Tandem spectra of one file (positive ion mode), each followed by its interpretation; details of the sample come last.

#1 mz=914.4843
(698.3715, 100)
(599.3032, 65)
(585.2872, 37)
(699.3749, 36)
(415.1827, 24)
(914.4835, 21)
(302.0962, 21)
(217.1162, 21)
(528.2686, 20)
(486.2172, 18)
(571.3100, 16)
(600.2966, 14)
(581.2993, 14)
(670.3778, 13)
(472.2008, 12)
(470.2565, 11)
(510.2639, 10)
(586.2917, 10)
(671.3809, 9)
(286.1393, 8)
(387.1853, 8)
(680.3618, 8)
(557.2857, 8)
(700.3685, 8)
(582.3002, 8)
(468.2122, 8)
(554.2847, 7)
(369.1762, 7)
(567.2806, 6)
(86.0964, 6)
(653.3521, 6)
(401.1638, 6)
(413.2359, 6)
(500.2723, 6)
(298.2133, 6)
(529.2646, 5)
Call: Tentative composition C40H68N9O15+. Elutes at 212 s.
Assigned peaks: 914.4835: precursor; 217.1162: C9H17N2O4+; 86.0964: C5H12N+

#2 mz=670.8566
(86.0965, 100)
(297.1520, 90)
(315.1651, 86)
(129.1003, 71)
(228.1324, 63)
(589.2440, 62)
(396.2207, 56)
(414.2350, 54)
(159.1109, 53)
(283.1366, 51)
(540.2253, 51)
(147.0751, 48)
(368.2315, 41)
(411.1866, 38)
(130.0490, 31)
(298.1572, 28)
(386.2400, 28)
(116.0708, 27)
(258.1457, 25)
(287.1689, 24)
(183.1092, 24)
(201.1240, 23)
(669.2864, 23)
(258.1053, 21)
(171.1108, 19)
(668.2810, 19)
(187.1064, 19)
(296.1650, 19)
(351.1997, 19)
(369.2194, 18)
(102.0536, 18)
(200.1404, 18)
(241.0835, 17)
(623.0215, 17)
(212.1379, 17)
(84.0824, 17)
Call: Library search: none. No confident formula. By mass alone: 147.0751 C5H11N2O3+, 130.0490 C5H8NO3+, 116.0708 C5H10NO2+, 102.0536 C4H8NO2+, 86.0965 C5H12N+. Commonly read as 86.0965 (leucine or isoleucine immonium), though other structures fit. Elutes at 193 s.

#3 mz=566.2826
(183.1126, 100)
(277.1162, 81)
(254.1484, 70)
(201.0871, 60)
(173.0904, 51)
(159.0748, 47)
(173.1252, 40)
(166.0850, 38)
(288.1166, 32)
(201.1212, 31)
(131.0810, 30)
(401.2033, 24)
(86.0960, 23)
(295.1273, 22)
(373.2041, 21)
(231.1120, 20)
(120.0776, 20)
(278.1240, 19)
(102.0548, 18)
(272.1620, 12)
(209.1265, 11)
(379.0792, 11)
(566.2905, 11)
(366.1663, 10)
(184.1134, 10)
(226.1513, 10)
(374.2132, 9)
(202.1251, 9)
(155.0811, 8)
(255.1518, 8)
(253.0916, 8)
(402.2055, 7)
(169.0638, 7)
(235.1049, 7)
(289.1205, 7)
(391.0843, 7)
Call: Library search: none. No confident formula. By mass alone: 173.0904 C7H13N2O3+, 159.0748 C6H11N2O3+, 102.0548 C4H8NO2+, 86.0960 C5H12N+. Commonly read as 86.0960 (leucine or isoleucine immonium), though other structures fit. Elutes at 193 s.

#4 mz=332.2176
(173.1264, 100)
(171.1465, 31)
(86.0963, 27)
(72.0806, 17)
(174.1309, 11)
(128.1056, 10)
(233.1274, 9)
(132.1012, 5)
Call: Ion C15H30N3O5+, likely [M+H]+ of C15H29N3O5; structure open. Likely class: Carboxylic acids and derivatives. A better scan would help confirm this. Elutes at 175 s.
Candidates for C15H29N3O5 [M+H]+, with the chance of each: Ser-Ile-Ile, CCC(C)C(NC(=O)C(NC(=O)C(N)CO)C(C)CC)C(=O)O 14%; Ser-Ile-Leu, CCC(C)C(NC(=O)C(N)CO)C(=O)NC(CC(C)C)C(=O)O 9%; Ser-Leu-Leu, CC(C)CC(NC(=O)C(CC(C)C)NC(=O)C(N)CO)C(=O)O 4%; Ser-Leu-Ile, CCC(C)C(NC(=O)C(CC(C)C)NC(=O)C(N)CO)C(=O)O 3%; something else 70%
Assigned peaks: 233.1274: C13H17N2O2+ (C2H13NO3 lost); 173.1264: C8H17N2O2+ (C7H13NO3 lost); 132.1012: C6H14NO2+; 128.1056: C7H14NO+; 86.0963: C5H12N+; 72.0806: C4H10N+

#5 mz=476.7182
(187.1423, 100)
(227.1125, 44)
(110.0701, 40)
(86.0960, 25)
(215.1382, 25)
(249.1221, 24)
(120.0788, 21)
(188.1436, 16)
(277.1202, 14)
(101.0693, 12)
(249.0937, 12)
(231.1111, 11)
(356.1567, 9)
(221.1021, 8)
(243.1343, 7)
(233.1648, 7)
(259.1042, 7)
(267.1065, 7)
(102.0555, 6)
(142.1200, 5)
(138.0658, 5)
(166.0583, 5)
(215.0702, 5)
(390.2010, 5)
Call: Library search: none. No confident formula. By mass alone: 110.0701 C5H8N3+, 101.0693 C4H9N2O+, 86.0960 C5H12N+. Commonly read as 110.0701 (histidine immonium), 86.0960 (leucine or isoleucine immonium), though other structures fit. Elutes at 213 s.

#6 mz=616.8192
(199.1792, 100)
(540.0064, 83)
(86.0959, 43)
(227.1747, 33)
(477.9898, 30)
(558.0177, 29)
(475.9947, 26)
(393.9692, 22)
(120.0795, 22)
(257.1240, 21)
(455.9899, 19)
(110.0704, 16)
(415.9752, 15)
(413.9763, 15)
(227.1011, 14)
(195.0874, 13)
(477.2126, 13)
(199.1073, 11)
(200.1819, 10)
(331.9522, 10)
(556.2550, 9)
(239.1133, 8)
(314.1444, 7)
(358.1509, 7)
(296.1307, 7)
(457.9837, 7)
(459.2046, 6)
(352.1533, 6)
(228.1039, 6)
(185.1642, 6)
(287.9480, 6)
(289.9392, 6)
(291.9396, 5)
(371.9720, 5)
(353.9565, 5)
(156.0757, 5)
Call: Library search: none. No confident formula. By mass alone: 120.0795 C8H10N+, 86.0959 C5H12N+. Commonly read as 120.0795 (phenylalanine immonium), 86.0959 (leucine or isoleucine immonium), though other structures fit. Elutes at 220 s.

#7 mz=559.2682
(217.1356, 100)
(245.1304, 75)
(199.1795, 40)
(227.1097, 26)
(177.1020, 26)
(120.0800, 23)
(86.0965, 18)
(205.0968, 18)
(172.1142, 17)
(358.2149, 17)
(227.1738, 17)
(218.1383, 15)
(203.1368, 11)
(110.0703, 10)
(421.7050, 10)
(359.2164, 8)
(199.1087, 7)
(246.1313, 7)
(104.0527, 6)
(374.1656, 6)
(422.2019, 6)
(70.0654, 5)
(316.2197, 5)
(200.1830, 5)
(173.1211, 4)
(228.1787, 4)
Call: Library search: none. No confident formula. By mass alone: 120.0800 C8H10N+, 86.0965 C5H12N+. Commonly read as 120.0800 (phenylalanine immonium), 86.0965 (leucine or isoleucine immonium), though other structures fit. Elutes at 221 s.

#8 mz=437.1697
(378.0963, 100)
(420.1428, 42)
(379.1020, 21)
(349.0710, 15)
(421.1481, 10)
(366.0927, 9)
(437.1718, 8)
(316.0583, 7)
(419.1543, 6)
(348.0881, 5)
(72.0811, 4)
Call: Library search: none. Candidate ion formulas, none certain: C24H25N2O6+ (71% of fragment height); C16H29N4O8S+ (82% of fragment height); C22H27ClN4NaO2+ (79% of fragment height). If C24H25N2O6+: peaks explained: 420.1428 C24H22NO6+, 378.0963 C21H16NO6+, 366.0927 C20H16NO6+, 72.0811 C4H10N+. Mass differences fit NH3 to 420.1428, C3H9N to 378.0963. Elutes at 224 s.

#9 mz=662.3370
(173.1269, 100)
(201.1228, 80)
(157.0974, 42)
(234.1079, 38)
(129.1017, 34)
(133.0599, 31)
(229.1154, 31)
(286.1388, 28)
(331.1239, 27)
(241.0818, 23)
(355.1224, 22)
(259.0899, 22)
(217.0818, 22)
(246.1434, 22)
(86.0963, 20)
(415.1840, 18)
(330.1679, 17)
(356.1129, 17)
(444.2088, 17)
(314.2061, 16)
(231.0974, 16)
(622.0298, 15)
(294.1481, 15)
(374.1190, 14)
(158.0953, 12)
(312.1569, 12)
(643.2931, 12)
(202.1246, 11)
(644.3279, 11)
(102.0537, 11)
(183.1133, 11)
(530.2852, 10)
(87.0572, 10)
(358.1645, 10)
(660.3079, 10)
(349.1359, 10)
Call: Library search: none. No confident formula. By mass alone: 158.0953 C11H12N+, 129.1017 C6H13N2O+, 102.0537 C4H8NO2+, 86.0963 C5H12N+. Commonly read as 86.0963 (leucine or isoleucine immonium), though other structures fit. Elutes at 164 s.

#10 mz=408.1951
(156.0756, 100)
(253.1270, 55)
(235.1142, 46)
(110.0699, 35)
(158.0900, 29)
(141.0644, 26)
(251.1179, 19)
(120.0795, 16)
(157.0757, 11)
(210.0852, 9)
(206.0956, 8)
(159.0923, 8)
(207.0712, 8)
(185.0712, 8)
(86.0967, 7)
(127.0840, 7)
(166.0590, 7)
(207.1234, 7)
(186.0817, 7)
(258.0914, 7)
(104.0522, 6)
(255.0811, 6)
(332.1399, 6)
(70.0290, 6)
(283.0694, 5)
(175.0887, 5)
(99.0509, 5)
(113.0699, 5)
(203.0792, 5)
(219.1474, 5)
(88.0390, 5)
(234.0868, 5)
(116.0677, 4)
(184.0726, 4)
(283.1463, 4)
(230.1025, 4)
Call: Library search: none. No confident formula. By mass alone: 141.0644 C6H9N2O2+, 120.0795 C8H10N+, 110.0699 C5H8N3+, 86.0967 C5H12N+, 70.0290 C3H4NO+. Commonly read as 120.0795 (phenylalanine immonium), 110.0699 (histidine immonium), though other structures fit. Elutes at 183 s.

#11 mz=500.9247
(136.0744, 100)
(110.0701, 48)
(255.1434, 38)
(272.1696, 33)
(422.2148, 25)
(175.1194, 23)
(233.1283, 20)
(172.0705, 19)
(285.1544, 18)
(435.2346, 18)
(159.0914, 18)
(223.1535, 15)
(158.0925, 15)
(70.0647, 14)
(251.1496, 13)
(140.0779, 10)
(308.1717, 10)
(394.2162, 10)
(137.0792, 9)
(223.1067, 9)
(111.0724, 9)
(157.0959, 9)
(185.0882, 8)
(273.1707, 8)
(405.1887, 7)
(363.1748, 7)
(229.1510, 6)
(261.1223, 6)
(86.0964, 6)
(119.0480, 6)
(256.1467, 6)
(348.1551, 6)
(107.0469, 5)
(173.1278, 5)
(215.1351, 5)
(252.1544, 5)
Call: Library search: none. No confident formula. By mass alone: 110.0701 C5H8N3+, 86.0964 C5H12N+, 70.0647 C4H8N+. Commonly read as 110.0701 (histidine immonium), though other structures fit. Elutes at 201 s.

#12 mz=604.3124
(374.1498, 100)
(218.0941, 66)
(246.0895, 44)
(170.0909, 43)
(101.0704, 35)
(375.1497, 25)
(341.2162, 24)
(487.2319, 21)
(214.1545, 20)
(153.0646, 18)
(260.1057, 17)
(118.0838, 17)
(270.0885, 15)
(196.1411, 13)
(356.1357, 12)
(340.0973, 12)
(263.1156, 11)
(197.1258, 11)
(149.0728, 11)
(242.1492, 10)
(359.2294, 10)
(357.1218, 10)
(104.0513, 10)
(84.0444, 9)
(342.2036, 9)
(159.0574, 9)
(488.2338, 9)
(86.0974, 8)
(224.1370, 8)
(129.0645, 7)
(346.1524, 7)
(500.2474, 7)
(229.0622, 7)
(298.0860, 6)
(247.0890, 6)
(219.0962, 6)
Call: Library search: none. No confident formula. By mass alone: 129.0645 C5H9N2O2+, 101.0704 C4H9N2O+, 84.0444 C4H6NO+. Elutes at 191 s.

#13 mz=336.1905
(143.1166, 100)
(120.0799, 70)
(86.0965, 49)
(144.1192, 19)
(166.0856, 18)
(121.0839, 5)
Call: Tentatively Gly-Leu-Phe, CC(C)CC(NC(=O)CN)C(=O)NC(Cc1ccccc1)C(=O)O or a related isomer (C17H25N3O4, [M+H]+). Elutes at 196 s.
Candidates for C17H25N3O4 [M+H]+, with the chance of each: Gly-Ile-Phe, CCC(C)C(NC(=O)CN)C(=O)NC(Cc1ccccc1)C(=O)O 22%; Gly-Leu-Phe, CC(C)CC(NC(=O)CN)C(=O)NC(Cc1ccccc1)C(=O)O 19%; something else 59%
Assigned peaks: 166.0856: C9H12NO2+ (C8H14N2O2 lost); 143.1166: C7H15N2O+ (C10H11NO3 lost); 120.0799: C8H10N+; 86.0965: C5H12N+

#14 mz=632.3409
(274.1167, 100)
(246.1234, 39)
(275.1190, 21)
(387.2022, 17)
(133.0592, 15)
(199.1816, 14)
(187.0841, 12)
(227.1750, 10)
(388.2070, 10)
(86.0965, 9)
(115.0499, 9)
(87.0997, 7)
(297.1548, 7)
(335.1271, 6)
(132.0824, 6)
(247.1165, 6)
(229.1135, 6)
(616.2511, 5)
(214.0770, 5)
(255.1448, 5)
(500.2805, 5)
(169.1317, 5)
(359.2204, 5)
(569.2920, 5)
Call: Tentatively CCC(C)C(NC(=O)C(CC(C)C)NC(=O)C(Cc1c[nH]c2ccccc12)NC(=O)C(N)CO)C(=O)NC(CC(N)=O)C(=O)O or a related isomer (C30H45N7O8, [M+H]+). Elutes at 217 s.
Candidates for C30H45N7O8 [M+H]+, with the chance of each: CCC(C)C(NC(=O)C(CC(C)C)NC(=O)C(Cc1c[nH]c2ccccc12)NC(=O)C(N)CO)C(=O)NC(CC(N)=O)C(=O)O 13%; CC(C)CC(NC(=O)C(CC(C)C)NC(=O)C(Cc1c[nH]c2ccccc12)NC(=O)C(N)CO)C(=O)NC(CC(N)=O)C(=O)O (in silico) 4%; something else 83%
Assigned peaks: 297.1548: C13H21N4O4+; 274.1167: C14H16N3O3+; 229.1135: C5H17N4O6+; 227.1750: C12H23N2O2+; 169.1317: C9H17N2O+; 133.0592: C4H9N2O3+; 115.0499: C4H7N2O2+; 86.0965: C5H12N+

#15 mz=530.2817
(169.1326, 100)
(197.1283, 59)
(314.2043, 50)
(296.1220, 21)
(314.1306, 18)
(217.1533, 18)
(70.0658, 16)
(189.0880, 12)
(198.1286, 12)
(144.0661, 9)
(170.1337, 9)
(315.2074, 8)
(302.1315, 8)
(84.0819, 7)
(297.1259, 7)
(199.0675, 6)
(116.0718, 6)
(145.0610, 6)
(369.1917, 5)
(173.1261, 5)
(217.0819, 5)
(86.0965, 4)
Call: Ion C23H40N5O9+, likely [M+H]+ of C23H39N5O9; structure open. Elutes at 160 s.
Assigned peaks: 314.2043: C15H28N3O4+; 314.1306: C13H20N3O6+; 302.1315: C12H20N3O6+; 296.1220: C13H18N3O5+; 217.1533: C10H21N2O3+; 197.1283: C10H17N2O2+; 189.0880: C10H11N3O+•; 169.1326: C9H17N2O+; 86.0965: C5H12N+

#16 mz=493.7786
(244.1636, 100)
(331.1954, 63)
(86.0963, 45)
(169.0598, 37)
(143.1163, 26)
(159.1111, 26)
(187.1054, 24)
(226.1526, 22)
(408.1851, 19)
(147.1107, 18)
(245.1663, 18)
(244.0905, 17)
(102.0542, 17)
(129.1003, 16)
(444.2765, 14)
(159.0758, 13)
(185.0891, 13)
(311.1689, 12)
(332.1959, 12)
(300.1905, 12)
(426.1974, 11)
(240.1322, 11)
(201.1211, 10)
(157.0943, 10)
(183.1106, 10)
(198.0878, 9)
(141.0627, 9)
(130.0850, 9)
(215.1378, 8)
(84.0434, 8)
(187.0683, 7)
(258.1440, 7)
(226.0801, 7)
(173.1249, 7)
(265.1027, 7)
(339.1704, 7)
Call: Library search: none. No confident formula. By mass alone: 102.0542 C4H8NO2+, 86.0963 C5H12N+, 84.0434 C4H6NO+. Commonly read as 86.0963 (leucine or isoleucine immonium), though other structures fit. Elutes at 185 s.

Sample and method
Organism or sample type: Mus musculus
Acquired on: maXis
Latitude and longitude as deposited: 34.15 N, 118.14 W
Genotype: ChAT-Cre
Material: fecal pellet
Extract: 50% methanol
Treatment: control (no stimulation)
Method: C18 UHPLC maXis positive
Time: post-injection day 1
Study: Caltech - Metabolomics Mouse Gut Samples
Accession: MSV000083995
